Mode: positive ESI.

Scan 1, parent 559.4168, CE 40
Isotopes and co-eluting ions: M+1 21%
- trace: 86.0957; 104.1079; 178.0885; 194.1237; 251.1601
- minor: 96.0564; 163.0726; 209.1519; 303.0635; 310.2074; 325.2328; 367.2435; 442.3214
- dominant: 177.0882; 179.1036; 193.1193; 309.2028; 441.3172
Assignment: Formula: undetermined. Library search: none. RT 7.1 min.

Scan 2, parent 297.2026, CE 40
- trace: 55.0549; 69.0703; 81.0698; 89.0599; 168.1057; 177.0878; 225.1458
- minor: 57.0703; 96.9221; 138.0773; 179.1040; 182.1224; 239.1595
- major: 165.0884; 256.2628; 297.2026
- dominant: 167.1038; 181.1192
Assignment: Small ions: 138.0773 C5H8N5+, 57.0703 C4H9+. Formula candidates: C13H25N6O2+ (score 0.18, explains 68%). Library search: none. RT 7.1 min.

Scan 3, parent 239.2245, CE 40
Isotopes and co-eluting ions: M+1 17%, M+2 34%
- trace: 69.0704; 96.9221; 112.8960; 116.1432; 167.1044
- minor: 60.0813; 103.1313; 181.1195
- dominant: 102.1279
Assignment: Small ions: 102.1279 C6H16N+, 60.0813 C3H10N+. Formula: undetermined. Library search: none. RT 7.1 min.

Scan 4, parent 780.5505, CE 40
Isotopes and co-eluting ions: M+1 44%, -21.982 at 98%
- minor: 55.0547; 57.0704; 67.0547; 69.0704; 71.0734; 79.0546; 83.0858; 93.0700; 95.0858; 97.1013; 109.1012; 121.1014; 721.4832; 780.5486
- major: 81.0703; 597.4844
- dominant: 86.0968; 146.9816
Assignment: Likely formula C42H80NO8P ([M+Na]+, ion C42H80NNaO8P+). RT 7.1 min.
Peak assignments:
780.5486: C42H80NNaO8P+ precursor
146.9816: C2H5NaO4P+
121.1014: C9H13+
109.1012: C8H13+
97.1013: C7H13+
95.0858: C7H11+
93.0700: C7H9+
86.0968: C5H12N+
83.0858: C6H11+
81.0703: C6H9+
79.0546: C6H7+
69.0704: C5H9+
67.0547: C5H7+
57.0704: C4H9+
55.0547: C4H7+

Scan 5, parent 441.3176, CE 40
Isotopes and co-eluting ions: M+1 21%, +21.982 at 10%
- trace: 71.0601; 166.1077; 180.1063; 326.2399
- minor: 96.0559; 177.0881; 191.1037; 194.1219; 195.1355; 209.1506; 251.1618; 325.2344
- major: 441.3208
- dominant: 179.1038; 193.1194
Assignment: Small ions: 96.0559 C4H6N3+. Formula candidates: C21H41N6O4+ (score 0.29, explains 89%). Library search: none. RT 7.1 min.

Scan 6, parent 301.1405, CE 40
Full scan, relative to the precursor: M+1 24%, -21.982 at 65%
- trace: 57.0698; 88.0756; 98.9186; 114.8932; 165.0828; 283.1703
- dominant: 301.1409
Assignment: Composition C16H22NaO4+; not identified further. This ion alone may not settle the call. RT 7.1 min.

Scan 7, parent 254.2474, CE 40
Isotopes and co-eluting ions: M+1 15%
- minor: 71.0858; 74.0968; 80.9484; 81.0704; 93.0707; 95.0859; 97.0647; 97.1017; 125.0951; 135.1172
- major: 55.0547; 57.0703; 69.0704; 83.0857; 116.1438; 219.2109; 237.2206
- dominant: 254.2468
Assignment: Likely formula C16H31NO ([M+H]+, ion C16H32NO+). RT 7.1 min.
Peak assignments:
254.2468: C16H32NO+ precursor
237.2206: C16H29O+ loss of NH3
219.2109: C16H27+ loss of H2O + NH3
135.1172: C10H15+ loss of C6H17NO
116.1438: C7H18N+ loss of C9H14O
97.1017: C7H13+ loss of C9H19NO
97.0647: C6H9O+ loss of C10H23N
95.0859: C7H11+ loss of C9H21NO
93.0707: C7H9+ loss of C9H23NO
83.0857: C6H11+ loss of C10H21NO
81.0704: C6H9+ loss of C10H23NO
74.0968: C4H12N+ loss of C12H20O
71.0858: C5H11+ loss of C11H21NO
69.0704: C5H9+ loss of C11H23NO
57.0703: C4H9+ loss of C12H23NO
55.0547: C4H7+ loss of C12H25NO

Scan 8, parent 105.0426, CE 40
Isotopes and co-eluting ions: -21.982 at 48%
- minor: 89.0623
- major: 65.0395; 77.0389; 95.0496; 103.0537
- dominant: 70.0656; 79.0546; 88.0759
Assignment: Formula: undetermined. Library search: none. RT 7.1 min.

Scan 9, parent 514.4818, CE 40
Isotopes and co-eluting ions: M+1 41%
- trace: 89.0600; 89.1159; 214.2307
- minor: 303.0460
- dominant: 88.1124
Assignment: Small ions: 88.1124 C5H14N+. Formula candidates: C31H64NO4+ (score 0.75, explains 65%). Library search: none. RT 7.2 min.

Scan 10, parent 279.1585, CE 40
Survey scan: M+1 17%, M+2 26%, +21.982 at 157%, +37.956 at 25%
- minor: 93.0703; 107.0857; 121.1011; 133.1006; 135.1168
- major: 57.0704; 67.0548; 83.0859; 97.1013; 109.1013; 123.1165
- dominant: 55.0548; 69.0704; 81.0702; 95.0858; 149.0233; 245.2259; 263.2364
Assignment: Likely formula C16H22O4 ([M+H]+, ion C16H23O4+). RT 7.2 min.
Ranked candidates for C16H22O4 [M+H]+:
Dibutyl phthalate, CCCCOC(=O)c1ccccc1C(=O)OCCCC 0.30
Diisobutyl phthalate, CC(C)COC(=O)c1ccccc1C(=O)OCC(C)C 0.11
other 0.59
Peak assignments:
149.0233: C8H5O3+ loss of C8H18O
135.1168: C10H15+ loss of C6H8O4
133.1006: C10H13+ loss of C6H10O4
123.1165: C9H15+ loss of C7H8O4
121.1011: C9H13+ loss of C7H10O4
109.1013: C8H13+ loss of C8H10O4
107.0857: C8H11+ loss of C8H12O4
97.1013: C7H13+ loss of C9H10O4
95.0858: C7H11+ loss of C9H12O4
93.0703: C7H9+ loss of C9H14O4
83.0859: C6H11+ loss of C10H12O4
81.0702: C6H9+ loss of C10H14O4
69.0704: C5H9+
67.0548: C5H7+
57.0704: C4H9+
55.0548: C4H7+

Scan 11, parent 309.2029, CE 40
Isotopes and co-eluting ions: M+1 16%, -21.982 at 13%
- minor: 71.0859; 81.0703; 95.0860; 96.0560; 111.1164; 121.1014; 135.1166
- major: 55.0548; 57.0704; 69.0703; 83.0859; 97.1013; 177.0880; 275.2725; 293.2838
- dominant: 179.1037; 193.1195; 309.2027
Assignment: Small ions: 111.1164 C8H15+, 97.1013 C7H13+, 96.0560 C4H6N3+, 95.0860 C7H11+, 83.0859 C6H11+, 81.0703 C6H9+, 71.0859 C5H11+, 69.0703 C5H9+, 57.0704 C4H9+, 55.0548 C4H7+. Formula candidates: C14H25N6O2+ (score 0.39, explains 89%). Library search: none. RT 7.2 min.

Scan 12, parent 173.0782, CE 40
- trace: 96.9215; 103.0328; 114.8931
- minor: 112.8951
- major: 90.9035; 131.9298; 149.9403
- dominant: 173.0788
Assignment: Likely inorganic or metal-containing ion. RT 7.2 min.

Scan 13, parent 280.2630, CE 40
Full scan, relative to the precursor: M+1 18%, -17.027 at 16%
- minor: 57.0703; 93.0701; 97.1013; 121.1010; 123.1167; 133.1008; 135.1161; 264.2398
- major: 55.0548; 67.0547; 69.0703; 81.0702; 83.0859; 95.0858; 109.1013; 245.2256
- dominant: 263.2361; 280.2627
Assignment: Tentatively the lipid FA 18:2 amide (C18H33NO, [M+H]+). RT 7.2 min.
Peak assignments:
280.2627: C18H34NO+ precursor
263.2361: C18H31O+ loss of NH3
135.1161: C10H15+ loss of C8H19NO
133.1008: C10H13+ loss of C8H21NO
123.1167: C9H15+ loss of C9H19NO
121.1010: C9H13+ loss of C9H21NO
109.1013: C8H13+ loss of C10H21NO
97.1013: C7H13+ loss of C11H21NO
95.0858: C7H11+ loss of C11H23NO
93.0701: C7H9+ loss of C11H25NO
83.0859: C6H11+ loss of C12H23NO
81.0702: C6H9+ loss of C12H25NO
69.0703: C5H9+
67.0547: C5H7+
57.0703: C4H9+
55.0548: C4H7+

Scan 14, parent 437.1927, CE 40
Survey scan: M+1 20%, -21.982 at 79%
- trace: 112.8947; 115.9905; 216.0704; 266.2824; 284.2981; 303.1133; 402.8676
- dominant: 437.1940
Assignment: Best ion formula, uncertain: C24H30NaO6+. This ion alone may not settle the call. RT 7.2 min.

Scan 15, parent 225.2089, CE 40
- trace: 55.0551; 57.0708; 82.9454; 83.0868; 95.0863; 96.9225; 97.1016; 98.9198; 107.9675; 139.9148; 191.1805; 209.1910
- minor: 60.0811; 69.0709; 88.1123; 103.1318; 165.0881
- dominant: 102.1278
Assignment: Small ions: 102.1278 C6H16N+, 88.1123 C5H14N+, 60.0811 C3H10N+. Formula: undetermined. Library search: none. RT 7.2 min.

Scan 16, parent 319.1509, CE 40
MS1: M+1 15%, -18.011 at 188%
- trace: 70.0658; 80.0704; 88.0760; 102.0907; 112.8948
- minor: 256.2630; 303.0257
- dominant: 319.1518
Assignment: Small ions: 88.0760 C4H10NO+, 70.0658 C4H8N+. Often a marker: 70.0658 (proline immonium); isomers are possible. Formula: undetermined. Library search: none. RT 7.2 min.

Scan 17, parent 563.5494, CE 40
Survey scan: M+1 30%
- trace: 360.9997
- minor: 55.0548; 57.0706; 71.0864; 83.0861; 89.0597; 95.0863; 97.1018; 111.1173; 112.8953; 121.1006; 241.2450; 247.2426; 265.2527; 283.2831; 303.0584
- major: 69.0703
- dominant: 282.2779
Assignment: Composition C36H71N2O2+; not identified further. RT 7.2 min.

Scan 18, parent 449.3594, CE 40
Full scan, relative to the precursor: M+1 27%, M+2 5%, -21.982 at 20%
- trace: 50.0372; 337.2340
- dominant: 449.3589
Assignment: Likely formula C26H50O4 ([M+Na]+, ion C26H50NaO4+). Class: Fatty Acyls. RT 7.2 min.
Ranked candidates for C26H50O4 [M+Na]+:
bis (2ethylhexyl) sebacate, CCCCC(CC)COC(=O)CCCCCCCCC(=O)OCC(CC)CCCC 0.16
Dioctyl sebacate, CCCCCCCCOC(=O)CCCCCCCCC(=O)OCCCCCCCC 0.12
bis(6-methylheptyl) decanedioate, CC(C)CCCCCOC(=O)CCCCCCCCC(=O)OCCCCCC(C)C 0.07
other 0.65
Peak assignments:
449.3589: C26H50NaO4+ precursor
337.2340: C18H34NaO4+ loss of C8H16

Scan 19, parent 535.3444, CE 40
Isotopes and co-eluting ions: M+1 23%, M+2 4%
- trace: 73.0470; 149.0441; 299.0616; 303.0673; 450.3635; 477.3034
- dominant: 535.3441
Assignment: Likely siloxane background ion. RT 7.2 min.

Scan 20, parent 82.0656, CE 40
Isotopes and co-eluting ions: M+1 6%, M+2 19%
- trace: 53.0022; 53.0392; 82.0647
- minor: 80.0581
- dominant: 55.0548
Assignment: Best ion formula, uncertain: C5H8N+. RT 7.2 min.
Peak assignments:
55.0548: C4H7+ loss of HCN

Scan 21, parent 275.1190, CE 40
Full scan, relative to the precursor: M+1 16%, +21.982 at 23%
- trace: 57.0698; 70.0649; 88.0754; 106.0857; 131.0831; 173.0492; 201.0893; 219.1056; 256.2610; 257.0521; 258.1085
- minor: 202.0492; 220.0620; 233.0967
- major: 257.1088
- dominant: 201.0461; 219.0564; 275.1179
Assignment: Losses from the precursor: H2O to 257.1088, C4H8 to 219.0564. Formula candidates: C16H20O2P+ (score 0.73, explains 51%); C17H20ClO+ (score 0.22, explains 51%). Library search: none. RT 7.2 min.

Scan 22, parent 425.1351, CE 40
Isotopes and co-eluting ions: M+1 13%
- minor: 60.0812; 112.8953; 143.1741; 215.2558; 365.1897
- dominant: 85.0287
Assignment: Small ions: 85.0287 C4H5O2+, 60.0812 C3H10N+. Often a marker: 85.0287 (the acylcarnitine marker); isomers are possible. Formula: undetermined. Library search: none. RT 7.2 min.

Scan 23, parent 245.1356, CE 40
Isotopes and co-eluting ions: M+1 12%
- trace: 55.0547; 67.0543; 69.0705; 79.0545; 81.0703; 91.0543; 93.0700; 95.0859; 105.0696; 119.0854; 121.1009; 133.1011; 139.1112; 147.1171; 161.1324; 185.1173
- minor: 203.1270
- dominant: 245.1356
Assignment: Small ions: 161.1324 C12H17+, 147.1171 C11H15+, 133.1011 C10H13+, 121.1009 C9H13+, 119.0854 C9H11+, 105.0696 C8H9+, 95.0859 C7H11+, 93.0700 C7H9+, 91.0543 C7H7+, 81.0703 C6H9+, 79.0545 C6H7+, 69.0705 C5H9+, 67.0543 C5H7+, 55.0547 C4H7+. Formula: undetermined. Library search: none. RT 7.2 min.

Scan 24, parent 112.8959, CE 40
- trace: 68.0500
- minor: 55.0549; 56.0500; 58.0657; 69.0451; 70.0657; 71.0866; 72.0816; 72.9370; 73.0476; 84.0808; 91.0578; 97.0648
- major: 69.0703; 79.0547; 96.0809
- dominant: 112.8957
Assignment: Formula: undetermined. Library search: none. RT 7.2 min.

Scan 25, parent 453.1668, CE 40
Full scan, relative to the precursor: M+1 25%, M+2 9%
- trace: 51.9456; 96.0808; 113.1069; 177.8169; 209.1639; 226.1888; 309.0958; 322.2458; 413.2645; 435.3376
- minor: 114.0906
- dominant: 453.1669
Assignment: Best ion formula, uncertain: C24H30KO6+. This ion alone may not settle the call. RT 7.2 min.

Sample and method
Organism or sample type: Homo sapiens
Mass spectrometer: Thermo Orbitrap Exploris 120
Preparation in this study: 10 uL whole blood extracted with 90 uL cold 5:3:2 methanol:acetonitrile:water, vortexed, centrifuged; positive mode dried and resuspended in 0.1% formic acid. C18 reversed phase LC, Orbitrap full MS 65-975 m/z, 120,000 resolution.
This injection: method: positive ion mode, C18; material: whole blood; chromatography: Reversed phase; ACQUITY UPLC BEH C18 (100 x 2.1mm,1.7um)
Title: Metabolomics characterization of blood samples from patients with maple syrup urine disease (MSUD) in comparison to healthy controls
